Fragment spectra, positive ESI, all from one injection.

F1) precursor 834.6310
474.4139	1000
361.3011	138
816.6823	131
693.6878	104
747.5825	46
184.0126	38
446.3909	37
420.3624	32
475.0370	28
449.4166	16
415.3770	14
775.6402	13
Ion formula probably C49H89NO7P+. This scan alone may not settle the call. Elutes at 3798 s.

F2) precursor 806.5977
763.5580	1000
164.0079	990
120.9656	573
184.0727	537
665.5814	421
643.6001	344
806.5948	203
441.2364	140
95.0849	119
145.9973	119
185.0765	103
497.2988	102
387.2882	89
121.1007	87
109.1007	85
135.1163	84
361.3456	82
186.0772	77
Ion formula probably C45H86NNaO7P+. Likely class: Glycerophospholipids. Estimated probability 0.65. Elutes at 3798 s.
Assigned peaks: 95.0849: C7H11+; 109.1007: C8H13+; 121.1007: C9H13+; 135.1163: C10H15+; 145.9973: C2H6NNaO3P+; 164.0079: C2H8NNaO4P+; 361.3456: C25H45O+; 387.2882: C25H39O3+; 441.2364: C21H39NaO6P+; 665.5814: C43H78NaO3+; 763.5580: C43H81NaO7P+ (C2H5N lost); 806.5948: C45H86NNaO7P+ (precursor)

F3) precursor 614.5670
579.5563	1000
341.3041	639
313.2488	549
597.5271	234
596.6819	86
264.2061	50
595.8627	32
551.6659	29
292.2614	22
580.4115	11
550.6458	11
Ion formula probably C37H76NO5+. Estimated probability 0.72. Elutes at 3805 s.
Assigned peaks: 341.3041: C21H41O3+

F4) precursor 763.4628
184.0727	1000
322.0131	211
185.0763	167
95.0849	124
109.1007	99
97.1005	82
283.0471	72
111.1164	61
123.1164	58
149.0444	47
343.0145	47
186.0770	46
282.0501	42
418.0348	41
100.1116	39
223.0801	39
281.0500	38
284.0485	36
Fragments with one fitting formula: 123.1164 C9H15+, 111.1164 C8H15+, 109.1007 C8H13+, 97.1005 C7H13+, 95.0849 C7H11+. Formula: undetermined. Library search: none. Elutes at 3811 s.

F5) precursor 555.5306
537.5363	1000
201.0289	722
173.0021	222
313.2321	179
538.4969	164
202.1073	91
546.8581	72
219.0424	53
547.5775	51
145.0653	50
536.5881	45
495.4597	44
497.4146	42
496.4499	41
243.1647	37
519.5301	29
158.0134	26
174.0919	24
Ion formula probably C35H71O4+. This scan alone may not settle the call. Elutes at 3812 s.

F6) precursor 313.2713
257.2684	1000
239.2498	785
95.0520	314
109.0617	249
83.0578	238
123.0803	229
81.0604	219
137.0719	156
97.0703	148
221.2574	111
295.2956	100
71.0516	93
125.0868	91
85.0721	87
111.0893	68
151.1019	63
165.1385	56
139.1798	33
Composition C19H37O3+; not identified further. This scan alone may not settle the call. Much of the strong signal is not assigned to this ion. Elutes at 3813 s.

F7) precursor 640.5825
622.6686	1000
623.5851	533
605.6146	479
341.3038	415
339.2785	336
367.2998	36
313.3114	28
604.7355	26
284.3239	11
Likely inorganic or metal-containing ion. Estimated probability 0.80. Elutes at 3815 s.

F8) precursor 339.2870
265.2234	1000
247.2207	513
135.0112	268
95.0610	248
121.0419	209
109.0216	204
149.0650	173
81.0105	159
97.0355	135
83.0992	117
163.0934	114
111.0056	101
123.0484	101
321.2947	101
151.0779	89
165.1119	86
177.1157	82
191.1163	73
Ion formula probably C21H39O3+. This scan alone may not settle the call. Much of the strong signal is not assigned to this ion. Elutes at 3820 s.

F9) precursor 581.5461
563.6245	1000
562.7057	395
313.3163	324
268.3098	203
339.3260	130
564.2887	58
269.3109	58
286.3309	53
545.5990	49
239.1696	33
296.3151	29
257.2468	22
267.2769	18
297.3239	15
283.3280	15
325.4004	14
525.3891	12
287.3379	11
Ion formula probably C37H73O4+. Much of the strong signal is not assigned to this ion. Elutes at 3823 s.

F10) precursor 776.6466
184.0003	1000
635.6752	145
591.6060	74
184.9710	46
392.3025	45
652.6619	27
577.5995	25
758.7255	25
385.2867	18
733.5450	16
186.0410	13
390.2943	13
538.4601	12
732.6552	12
A weak lead: PC O-36:0, C44H90NO7P, [M+H]+. This scan alone may not settle the call. Estimated probability 0.60. Elutes at 3830 s.
Assigned peaks: 184.0003: C3H7NO6P+; 591.6060: C40H79O2+

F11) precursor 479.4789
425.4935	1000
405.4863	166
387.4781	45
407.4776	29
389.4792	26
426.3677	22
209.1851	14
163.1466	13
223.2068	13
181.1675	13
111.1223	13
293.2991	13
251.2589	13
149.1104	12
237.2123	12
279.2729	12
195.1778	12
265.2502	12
Ion formula probably C32H63O2+. This scan alone may not settle the call. Much of the strong signal is not assigned to this ion. Elutes at 3833 s.

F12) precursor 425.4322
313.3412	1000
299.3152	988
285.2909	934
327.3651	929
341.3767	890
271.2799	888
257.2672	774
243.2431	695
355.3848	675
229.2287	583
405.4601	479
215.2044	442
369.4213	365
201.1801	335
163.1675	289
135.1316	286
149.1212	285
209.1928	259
Ion formula probably C28H57O2+. Much of the strong signal is not assigned to this ion. Elutes at 3835 s.

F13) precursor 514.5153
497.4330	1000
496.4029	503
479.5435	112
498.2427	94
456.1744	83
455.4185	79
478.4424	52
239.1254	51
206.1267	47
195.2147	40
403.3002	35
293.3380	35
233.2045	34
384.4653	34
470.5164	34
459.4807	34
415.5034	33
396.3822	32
Ion formula probably C32H68NO3+. This scan alone may not settle the call. Much of the strong signal is not assigned to this ion. Elutes at 3837 s.

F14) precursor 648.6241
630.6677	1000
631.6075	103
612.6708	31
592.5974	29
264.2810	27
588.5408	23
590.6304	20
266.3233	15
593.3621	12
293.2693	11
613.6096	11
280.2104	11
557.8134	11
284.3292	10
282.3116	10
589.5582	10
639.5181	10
Composition C42H82NO3+; not identified further. This scan alone may not settle the call. Much of the strong signal is not assigned to this ion. Elutes at 3838 s.

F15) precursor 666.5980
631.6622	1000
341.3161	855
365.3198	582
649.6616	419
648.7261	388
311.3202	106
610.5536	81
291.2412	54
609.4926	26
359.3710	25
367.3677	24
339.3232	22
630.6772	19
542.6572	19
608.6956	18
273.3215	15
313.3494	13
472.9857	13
Composition C41H80NO5+; not identified further. This scan alone may not settle the call. Much of the strong signal is not assigned to this ion. Elutes at 3842 s.

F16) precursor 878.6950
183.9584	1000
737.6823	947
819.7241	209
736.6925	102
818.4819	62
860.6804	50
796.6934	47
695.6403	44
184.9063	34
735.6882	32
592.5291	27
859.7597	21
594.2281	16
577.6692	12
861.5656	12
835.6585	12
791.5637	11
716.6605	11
Ion formula probably C52H97NO7P+. Another ion of the same compound would help confirm this. Elutes at 3846 s.

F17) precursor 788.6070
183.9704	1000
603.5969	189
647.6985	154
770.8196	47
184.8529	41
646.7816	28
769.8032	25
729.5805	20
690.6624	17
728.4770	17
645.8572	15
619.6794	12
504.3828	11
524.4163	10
Ion formula probably C44H87NO8P+. This scan alone may not settle the call. Much of the strong signal is not assigned to this ion. Elutes at 3848 s.

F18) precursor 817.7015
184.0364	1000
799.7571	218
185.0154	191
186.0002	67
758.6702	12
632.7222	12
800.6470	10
Ion formula probably C47H96N2O6P+. What was isolated is the M+2 isotope of that ion. Estimated probability 0.75. Elutes at 3852 s.

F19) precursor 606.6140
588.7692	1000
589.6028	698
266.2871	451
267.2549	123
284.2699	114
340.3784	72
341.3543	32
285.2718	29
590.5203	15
Composition C40H80NO2+; not identified further. This scan alone may not settle the call. Much of the strong signal is not assigned to this ion. Elutes at 3853 s.

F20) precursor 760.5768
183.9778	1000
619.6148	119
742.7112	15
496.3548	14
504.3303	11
A weak lead: PC 34:1, C42H82NO8P, [M+H]+. This scan alone may not settle the call. Estimated probability 0.66. Elutes at 3860 s.

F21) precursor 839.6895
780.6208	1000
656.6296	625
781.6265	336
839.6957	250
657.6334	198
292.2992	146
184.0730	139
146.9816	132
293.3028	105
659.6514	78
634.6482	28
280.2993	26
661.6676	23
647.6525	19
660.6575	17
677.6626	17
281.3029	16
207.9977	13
Likely formula C47H97N2O6P ([M+Na]+, ion C47H97N2NaO6P+). Likely class: Sphingolipids. Estimated probability 0.73. Elutes at 3868 s.
Assigned peaks: 146.9816: C2H5NaO4P+; 292.2992: C20H38N+; 780.6208: C44H88NNaO6P+ (C3H9N lost); 839.6957: C47H97N2NaO6P+ (precursor)

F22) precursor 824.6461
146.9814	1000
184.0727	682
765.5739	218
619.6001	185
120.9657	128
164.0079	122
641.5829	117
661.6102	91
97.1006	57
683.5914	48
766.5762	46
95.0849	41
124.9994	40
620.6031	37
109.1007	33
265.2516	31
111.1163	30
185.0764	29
A weak lead: PC O-38:1, C46H92NO7P, [M+Na]+. Estimated probability 0.58. Elutes at 3869 s.
Assigned peaks: 95.0849: C7H11+; 97.1006: C7H13+; 146.9814: C2H5NaO4P+; 164.0079: C2H8NNaO4P+; 765.5739: C43H83NaO7P+ (C3H9N lost)

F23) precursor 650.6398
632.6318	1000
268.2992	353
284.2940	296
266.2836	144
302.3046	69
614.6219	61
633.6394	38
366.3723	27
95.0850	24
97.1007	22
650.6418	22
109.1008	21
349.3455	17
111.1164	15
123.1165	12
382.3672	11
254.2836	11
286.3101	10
A weak lead: Cer 42:1;O2, C42H83NO3, [M+H]+. Estimated probability 0.67. Elutes at 3872 s.
Assigned peaks: 266.2836: C18H36N+; 268.2992: C18H38N+; 284.2940: C18H38NO+; 302.3046: C18H40NO2+; 614.6219: C42H80NO+ (2 H2O lost); 632.6318: C42H82NO2+ (H2O lost); 650.6418: C42H84NO3+ (precursor)

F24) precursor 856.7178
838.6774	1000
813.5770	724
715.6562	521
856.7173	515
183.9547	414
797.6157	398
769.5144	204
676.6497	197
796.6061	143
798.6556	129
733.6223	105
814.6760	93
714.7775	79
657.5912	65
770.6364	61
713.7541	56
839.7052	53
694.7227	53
Ion formula probably C50H98NO9+. This scan alone may not settle the call. Much of the strong signal is not assigned to this ion. Elutes at 3873 s.

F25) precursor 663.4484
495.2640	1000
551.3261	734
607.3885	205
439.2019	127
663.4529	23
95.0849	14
[M+H]+ of C42H63O4P; probably Tris(2,4-di-tert-butylphenyl)phosphate, CC(C)(C)c1ccc(OP(=O)(Oc2ccc(C(C)(C)C)cc2C(C)(C)C)Oc2ccc(C(C)(C)C)cc2C(C)(C)C)c(C(C)(C)C)c1 or a near isomer. Likely class: Organic phosphoric acids and derivatives. Estimated probability 0.75. Elutes at 3875 s.
Assigned peaks: 439.2019: C26H32O4P+; 495.2640: C30H40O4P+; 551.3261: C34H48O4P+; 607.3885: C38H56O4P+ (C4H8 lost); 663.4529: C42H64O4P+ (precursor)
Structure candidates for C42H63O4P [M+H]+, most likely first: Tris(2,4-di-tert-butylphenyl)phosphate, CC(C)(C)c1ccc(OP(=O)(Oc2ccc(C(C)(C)C)cc2C(C)(C)C)Oc2ccc(C(C)(C)C)cc2C(C)(C)C)c(C(C)(C)C)c1: 0.40; tris(3,5-ditert-butylphenyl) phosphate, CC(C)(C)c1cc(OP(=O)(Oc2cc(C(C)(C)C)cc(C(C)(C)C)c2)Oc2cc(C(C)(C)C)cc(C(C)(C)C)c2)cc(C(C)(C)C)c1: 0.04; other: 0.56

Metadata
Sample origin: Homo sapiens
Mass spectrometer: LTQ Orbitrap Velos
Preparation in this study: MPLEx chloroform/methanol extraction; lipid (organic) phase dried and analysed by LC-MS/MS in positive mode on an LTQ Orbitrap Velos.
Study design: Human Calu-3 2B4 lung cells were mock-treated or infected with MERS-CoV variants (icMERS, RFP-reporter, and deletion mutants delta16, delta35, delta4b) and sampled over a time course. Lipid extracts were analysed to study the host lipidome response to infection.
Treatment: MERS-CoV delta4b mutant infection
Method: lipidomics, positive mode
Material: Calu-3 2B4 cells
Time: 7 hours
Data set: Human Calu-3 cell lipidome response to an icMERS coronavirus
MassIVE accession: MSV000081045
